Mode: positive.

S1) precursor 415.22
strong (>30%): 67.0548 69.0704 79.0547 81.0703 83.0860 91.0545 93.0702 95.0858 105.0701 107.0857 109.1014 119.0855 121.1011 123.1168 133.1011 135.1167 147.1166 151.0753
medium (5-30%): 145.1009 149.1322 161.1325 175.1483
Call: Fragments with one fitting formula: 161.1325 C12H17+, 149.1322 C11H17+, 147.1166 C11H15+, 145.1009 C11H13+, 135.1167 C10H15+, 133.1011 C10H13+, 123.1168 C9H15+, 119.0855 C9H11+, 109.1014 C8H13+, 107.0857 C8H11+, 105.0701 C8H9+, 95.0858 C7H11+, 93.0702 C7H9+, 91.0545 C7H7+, 83.0860 C6H11+, 81.0703 C6H9+, 79.0547 C6H7+, 69.0704 C5H9+, 67.0548 C5H7+. No formula scored well. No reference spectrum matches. Elutes at 474 s.

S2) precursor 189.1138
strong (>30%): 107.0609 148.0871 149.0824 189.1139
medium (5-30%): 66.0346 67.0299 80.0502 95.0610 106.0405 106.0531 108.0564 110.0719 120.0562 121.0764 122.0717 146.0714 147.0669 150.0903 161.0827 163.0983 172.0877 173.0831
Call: Fragments with one fitting formula: 172.0877 C10H10N3+, 163.0983 C8H11N4+, 161.0827 C8H9N4+, 149.0824 C7H9N4+, 148.0871 C8H10N3+, 147.0669 C7H7N4+, 146.0714 C8H8N3+, 122.0717 C6H8N3+, 121.0764 C7H9N2+, 120.0562 C6H6N3+, 110.0719 C5H8N3+, 107.0609 C6H7N2+, 106.0405 C5H4N3+, 95.0610 C5H7N2+. No formula scored well. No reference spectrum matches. Elutes at 564 s.

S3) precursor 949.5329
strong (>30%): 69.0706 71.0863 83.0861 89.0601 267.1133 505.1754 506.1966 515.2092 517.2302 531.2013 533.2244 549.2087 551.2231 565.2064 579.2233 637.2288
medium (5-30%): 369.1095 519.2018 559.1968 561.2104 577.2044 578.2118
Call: Fragments with one fitting formula: 89.0601 C4H9O2+, 83.0861 C6H11+. No formula scored well. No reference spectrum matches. Elutes at 659 s.

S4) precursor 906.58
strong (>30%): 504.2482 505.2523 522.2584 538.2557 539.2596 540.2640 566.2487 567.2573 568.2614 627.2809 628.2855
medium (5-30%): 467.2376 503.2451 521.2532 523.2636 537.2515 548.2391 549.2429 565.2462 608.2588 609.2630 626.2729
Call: No formula scored well. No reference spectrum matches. Elutes at 560 s.

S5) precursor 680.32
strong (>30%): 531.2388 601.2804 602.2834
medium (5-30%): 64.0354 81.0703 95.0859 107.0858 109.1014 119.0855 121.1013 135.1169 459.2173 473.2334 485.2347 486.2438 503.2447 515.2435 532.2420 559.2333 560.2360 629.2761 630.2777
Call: Fragments with one fitting formula: 135.1169 C10H15+, 119.0855 C9H11+, 109.1014 C8H13+, 107.0858 C8H11+, 95.0859 C7H11+, 81.0703 C6H9+. No formula scored well. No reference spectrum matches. Elutes at 465 s.

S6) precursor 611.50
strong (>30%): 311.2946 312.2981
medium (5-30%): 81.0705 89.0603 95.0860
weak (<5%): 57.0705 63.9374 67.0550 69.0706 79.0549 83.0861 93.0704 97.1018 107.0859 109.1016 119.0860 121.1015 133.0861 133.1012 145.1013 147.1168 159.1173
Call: Fragments with one fitting formula: 95.0860 C7H11+, 89.0603 C4H9O2+, 81.0705 C6H9+. No formula scored well. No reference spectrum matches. Elutes at 500 s.

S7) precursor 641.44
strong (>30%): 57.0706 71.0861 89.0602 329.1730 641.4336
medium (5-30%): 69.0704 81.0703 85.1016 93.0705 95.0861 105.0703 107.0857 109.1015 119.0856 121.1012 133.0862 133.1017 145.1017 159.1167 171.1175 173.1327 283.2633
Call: Fragments with one fitting formula: 173.1327 C13H17+, 171.1175 C13H15+, 159.1167 C12H15+, 145.1017 C11H13+, 133.1017 C10H13+, 133.0862 C6H13O3+, 119.0856 C9H11+, 109.1015 C8H13+, 107.0857 C8H11+, 105.0703 C8H9+, 95.0861 C7H11+, 93.0705 C7H9+, 89.0602 C4H9O2+, 85.1016 C6H13+, 81.0703 C6H9+, 71.0861 C5H11+, 69.0704 C5H9+. No formula scored well. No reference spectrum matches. Elutes at 511 s.

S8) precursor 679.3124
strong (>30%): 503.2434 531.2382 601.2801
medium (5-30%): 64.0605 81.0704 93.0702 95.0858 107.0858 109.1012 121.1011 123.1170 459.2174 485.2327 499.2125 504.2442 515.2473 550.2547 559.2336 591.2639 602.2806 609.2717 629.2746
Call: Fragments with one fitting formula: 123.1170 C9H15+, 109.1012 C8H13+, 107.0858 C8H11+, 95.0858 C7H11+, 93.0702 C7H9+, 81.0704 C6H9+. No formula scored well. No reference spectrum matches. Elutes at 460 s.

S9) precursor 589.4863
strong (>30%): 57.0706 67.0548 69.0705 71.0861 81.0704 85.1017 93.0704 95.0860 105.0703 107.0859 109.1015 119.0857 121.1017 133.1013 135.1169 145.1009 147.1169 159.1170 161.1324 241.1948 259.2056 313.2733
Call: Fragments with one fitting formula: 161.1324 C12H17+, 159.1170 C12H15+, 147.1169 C11H15+, 135.1169 C10H15+, 133.1013 C10H13+, 119.0857 C9H11+, 109.1015 C8H13+, 107.0859 C8H11+, 105.0703 C8H9+, 95.0860 C7H11+, 93.0704 C7H9+, 85.1017 C6H13+, 81.0704 C6H9+, 71.0861 C5H11+, 67.0548 C5H7+. No formula scored well. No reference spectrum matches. Elutes at 534 s.

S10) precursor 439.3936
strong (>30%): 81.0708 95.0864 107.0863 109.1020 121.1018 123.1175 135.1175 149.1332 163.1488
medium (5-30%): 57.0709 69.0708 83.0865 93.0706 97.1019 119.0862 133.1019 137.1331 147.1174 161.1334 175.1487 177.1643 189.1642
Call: Fragments with one fitting formula: 163.1488 C12H19+, 149.1332 C11H17+, 147.1174 C11H15+, 137.1331 C10H17+, 135.1175 C10H15+, 133.1019 C10H13+, 123.1175 C9H15+, 119.0862 C9H11+. No formula scored well. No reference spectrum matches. Elutes at 491 s.

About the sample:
Organism: Euphorbiaceae
Instrument: Q-Exactive Plus
Preparation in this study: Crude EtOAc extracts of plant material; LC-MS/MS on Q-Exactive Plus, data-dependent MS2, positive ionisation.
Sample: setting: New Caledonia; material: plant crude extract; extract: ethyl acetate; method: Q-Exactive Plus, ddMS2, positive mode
Dataset: New Caledonian Euphorbiaceae part2
